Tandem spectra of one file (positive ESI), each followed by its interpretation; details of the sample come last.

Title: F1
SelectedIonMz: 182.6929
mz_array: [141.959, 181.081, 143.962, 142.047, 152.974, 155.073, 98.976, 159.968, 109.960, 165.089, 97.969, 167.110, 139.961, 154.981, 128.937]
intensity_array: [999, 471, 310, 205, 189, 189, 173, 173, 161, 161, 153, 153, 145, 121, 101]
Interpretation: Likely inorganic or metal-containing ion. (p = 0.65). It comes off at 89 s.

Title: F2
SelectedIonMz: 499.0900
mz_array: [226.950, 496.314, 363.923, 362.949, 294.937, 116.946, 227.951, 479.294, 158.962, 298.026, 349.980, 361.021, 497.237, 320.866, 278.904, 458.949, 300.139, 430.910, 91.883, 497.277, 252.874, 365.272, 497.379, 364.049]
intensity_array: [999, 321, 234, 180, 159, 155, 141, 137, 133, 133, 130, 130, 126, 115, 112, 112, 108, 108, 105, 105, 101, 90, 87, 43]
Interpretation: Likely inorganic or metal-containing ion. (p = 0.65). It comes off at 543 s.

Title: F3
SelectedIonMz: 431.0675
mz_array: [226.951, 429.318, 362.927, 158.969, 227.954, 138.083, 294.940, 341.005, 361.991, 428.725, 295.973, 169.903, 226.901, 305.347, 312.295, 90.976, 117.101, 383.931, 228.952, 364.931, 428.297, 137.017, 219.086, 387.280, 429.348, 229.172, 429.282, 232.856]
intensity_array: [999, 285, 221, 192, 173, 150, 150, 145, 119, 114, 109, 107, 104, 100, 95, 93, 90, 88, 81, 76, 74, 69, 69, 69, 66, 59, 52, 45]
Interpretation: Likely inorganic or metal-containing ion. A better scan would help confirm this. (p = 0.69). It comes off at 566 s.

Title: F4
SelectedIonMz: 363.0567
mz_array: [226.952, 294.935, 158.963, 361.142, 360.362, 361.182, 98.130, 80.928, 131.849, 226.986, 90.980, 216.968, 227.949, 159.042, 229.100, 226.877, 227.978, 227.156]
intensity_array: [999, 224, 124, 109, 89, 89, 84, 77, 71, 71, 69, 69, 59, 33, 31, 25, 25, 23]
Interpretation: Likely inorganic or metal-containing ion. (p = 0.65). It comes off at 581 s.

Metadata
Organism: Homo sapiens
MS platform: maXis
Method: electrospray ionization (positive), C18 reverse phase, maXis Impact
Extract: ethanol-water (1:1)
Clinical group: healthy
Material: skin swab
Dataset: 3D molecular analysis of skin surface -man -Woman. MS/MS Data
